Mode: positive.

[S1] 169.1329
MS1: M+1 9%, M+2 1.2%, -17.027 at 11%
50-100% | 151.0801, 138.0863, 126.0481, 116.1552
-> Tentative composition C9H17N2O+. A better scan would help confirm this. Much of the strong signal is not assigned to this ion. Retention 0.3 min. CE 15.

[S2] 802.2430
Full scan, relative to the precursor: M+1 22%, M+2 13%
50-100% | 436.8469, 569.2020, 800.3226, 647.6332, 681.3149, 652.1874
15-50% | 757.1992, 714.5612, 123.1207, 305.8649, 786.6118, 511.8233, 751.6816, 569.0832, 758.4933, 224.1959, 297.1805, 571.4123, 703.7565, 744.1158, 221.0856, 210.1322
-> No confident formula. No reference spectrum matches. Retention 1.0 min. CE 15.

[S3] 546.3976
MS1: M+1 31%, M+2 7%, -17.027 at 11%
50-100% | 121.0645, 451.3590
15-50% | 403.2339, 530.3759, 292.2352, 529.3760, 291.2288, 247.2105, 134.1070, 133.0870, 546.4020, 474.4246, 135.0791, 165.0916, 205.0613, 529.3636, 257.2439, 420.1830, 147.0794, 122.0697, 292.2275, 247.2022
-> Tentative composition C29H56NO8+. This spectrum alone may not be enough to confirm it. Retention 1.4 min. CE 15.

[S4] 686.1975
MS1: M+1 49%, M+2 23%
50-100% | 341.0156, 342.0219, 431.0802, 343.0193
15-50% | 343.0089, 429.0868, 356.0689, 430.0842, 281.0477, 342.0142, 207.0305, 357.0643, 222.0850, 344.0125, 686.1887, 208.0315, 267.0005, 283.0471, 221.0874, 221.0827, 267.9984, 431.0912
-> No confident formula. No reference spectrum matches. Retention 2.5 min. CE 15.

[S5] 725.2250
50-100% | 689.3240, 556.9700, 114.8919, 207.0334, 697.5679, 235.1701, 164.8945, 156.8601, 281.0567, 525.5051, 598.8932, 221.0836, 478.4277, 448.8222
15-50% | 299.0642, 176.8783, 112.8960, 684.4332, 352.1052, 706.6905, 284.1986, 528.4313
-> Tentative composition C33H41O18+. A better scan would help confirm this. Much of the strong signal is not assigned to this ion. The spectrum may be mixed. Retention 3.4 min. CE 15.

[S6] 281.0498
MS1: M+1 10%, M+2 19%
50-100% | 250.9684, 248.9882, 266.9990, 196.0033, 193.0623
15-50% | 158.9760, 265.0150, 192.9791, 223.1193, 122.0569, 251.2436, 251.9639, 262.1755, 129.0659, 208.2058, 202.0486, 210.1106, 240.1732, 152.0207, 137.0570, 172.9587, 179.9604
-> Small ions: 129.0659 C5H9N2O2+. No confident formula. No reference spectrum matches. Retention 3.8 min. CE 15.

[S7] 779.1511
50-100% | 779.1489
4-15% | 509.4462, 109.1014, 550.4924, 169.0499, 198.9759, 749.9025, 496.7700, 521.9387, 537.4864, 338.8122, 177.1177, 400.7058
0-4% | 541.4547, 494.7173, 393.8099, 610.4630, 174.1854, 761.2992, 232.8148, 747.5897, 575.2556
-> Small ions: 174.1854 C10H24NO+, 109.1014 C8H13+. No confident formula. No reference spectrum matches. The spectrum may be mixed. Retention 5.0 min. CE 15.

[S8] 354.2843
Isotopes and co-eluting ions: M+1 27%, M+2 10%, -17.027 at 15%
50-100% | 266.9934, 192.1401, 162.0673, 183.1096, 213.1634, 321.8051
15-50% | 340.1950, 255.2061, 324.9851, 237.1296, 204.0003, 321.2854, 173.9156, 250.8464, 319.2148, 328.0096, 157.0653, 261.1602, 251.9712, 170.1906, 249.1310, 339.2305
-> Small ions: 170.1906 C11H24N+. No confident formula. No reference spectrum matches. Retention 6.5 min. CE 15.

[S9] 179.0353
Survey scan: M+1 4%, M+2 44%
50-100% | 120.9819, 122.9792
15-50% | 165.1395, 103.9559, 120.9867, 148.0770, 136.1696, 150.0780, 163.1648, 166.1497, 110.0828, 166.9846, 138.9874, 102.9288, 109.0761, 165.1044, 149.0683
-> No confident formula. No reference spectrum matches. Retention 6.6 min. CE 15.

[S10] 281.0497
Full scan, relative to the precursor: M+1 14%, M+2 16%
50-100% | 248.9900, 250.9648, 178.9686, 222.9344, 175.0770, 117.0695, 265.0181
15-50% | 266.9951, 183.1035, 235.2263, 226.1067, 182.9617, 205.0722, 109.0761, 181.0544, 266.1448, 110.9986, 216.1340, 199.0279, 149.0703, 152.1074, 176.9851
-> No confident formula. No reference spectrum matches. Retention 6.9 min. CE 15.

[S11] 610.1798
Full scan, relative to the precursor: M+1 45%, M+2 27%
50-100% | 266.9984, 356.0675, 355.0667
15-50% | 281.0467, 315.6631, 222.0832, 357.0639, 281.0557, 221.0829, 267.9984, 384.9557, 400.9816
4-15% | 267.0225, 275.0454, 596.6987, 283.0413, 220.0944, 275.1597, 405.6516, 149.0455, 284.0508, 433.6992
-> Reads as siloxane background ion. A better scan would help confirm this. Estimated probability 0.93. Retention 7.1 min. CE 15.

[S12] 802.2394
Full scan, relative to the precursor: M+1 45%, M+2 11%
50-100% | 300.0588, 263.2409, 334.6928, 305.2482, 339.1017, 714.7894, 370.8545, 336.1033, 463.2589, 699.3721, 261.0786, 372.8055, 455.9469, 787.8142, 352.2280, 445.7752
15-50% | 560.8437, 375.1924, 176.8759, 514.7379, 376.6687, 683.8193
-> Tentative composition C34H44NO21+. Much of the strong signal is not assigned to this ion. Retention 8.0 min. CE 15.

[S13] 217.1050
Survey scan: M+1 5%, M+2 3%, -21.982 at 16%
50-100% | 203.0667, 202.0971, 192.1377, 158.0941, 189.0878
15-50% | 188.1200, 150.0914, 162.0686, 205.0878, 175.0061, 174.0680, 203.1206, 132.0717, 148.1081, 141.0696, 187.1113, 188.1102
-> Small ions: 148.1081 C5H14N3O2+, 141.0696 C11H9+. No confident formula. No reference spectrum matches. Retention 8.3 min. CE 15.

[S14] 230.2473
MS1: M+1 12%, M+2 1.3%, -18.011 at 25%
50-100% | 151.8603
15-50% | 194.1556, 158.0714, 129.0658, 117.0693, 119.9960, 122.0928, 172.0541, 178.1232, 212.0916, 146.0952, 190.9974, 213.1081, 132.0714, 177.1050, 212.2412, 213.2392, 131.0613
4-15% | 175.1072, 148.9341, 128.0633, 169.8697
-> Tentative composition C14H32NO+. Much of the strong signal is not assigned to this ion. Retention 9.0 min. CE 15.

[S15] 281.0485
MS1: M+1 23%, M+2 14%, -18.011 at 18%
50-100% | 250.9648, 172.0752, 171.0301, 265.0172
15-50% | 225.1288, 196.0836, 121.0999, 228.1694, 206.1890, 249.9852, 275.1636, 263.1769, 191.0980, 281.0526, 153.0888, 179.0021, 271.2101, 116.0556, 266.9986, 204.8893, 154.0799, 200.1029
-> Tentative composition C9H13O10+. May be an in-source fragment. Much of the strong signal is not assigned to this ion. Retention 9.4 min. CE 15.

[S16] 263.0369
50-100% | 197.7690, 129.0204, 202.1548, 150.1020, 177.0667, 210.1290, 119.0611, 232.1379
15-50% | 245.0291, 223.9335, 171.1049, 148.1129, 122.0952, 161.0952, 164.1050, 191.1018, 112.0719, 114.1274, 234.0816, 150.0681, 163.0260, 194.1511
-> No confident formula. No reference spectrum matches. The spectrum may be mixed. Retention 9.9 min. CE 15.

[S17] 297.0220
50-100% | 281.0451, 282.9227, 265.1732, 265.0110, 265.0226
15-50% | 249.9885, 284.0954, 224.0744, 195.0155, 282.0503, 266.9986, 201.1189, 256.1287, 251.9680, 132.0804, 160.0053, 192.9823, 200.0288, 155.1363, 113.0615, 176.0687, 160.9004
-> No confident formula. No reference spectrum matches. The spectrum may be mixed. Retention 10.1 min. CE 15.

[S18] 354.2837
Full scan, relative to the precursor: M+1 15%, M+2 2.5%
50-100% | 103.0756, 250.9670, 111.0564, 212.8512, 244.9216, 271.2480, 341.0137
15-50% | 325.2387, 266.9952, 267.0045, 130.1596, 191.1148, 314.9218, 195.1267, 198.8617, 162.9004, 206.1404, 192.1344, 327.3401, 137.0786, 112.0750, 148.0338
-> Small ions: 130.1596 C8H20N+, 111.0564 C5H7N2O+. No confident formula. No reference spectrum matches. Retention 11.3 min. CE 15.

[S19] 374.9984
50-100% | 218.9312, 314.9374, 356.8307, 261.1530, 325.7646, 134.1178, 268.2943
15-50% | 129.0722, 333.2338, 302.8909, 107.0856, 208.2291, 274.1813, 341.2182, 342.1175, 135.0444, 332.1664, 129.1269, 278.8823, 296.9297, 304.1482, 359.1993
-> Small ions: 134.1178 C6H16NO2+, 107.0856 C8H11+. No confident formula. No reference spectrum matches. The spectrum may be mixed. Retention 11.9 min. CE 15.

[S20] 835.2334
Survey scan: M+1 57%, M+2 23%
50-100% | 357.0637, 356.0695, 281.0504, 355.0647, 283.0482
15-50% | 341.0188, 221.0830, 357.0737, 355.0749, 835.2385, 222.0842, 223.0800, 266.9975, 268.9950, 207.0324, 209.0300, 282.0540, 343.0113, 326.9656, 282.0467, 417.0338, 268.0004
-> Reads as siloxane background ion. Estimated probability 0.95. Retention 12.2 min. CE 15.

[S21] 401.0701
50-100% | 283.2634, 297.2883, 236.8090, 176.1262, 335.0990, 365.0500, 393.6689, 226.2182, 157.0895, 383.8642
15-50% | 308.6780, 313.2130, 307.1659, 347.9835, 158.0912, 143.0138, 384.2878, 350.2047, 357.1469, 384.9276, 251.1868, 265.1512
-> Mass differences fit 2 H2O to 365.0500. No confident formula. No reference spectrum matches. The spectrum may be mixed. Retention 13.9 min. CE 15.

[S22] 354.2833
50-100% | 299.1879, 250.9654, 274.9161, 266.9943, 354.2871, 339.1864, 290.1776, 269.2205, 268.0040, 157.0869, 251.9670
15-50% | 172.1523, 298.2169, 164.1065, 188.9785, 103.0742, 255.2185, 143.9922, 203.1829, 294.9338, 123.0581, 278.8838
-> No confident formula. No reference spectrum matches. The spectrum may be mixed. Retention 14.7 min. CE 15.

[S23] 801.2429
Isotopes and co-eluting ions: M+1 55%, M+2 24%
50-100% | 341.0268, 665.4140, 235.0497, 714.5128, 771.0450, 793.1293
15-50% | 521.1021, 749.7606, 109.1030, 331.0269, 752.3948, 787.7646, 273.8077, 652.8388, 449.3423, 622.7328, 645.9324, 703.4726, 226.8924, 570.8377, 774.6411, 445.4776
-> Tentative composition C35H45O21+. Much of the strong signal is not assigned to this ion. Retention 20.6 min. CE 15.

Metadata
Mass spectrometer: Waters SYNAPT G2-S
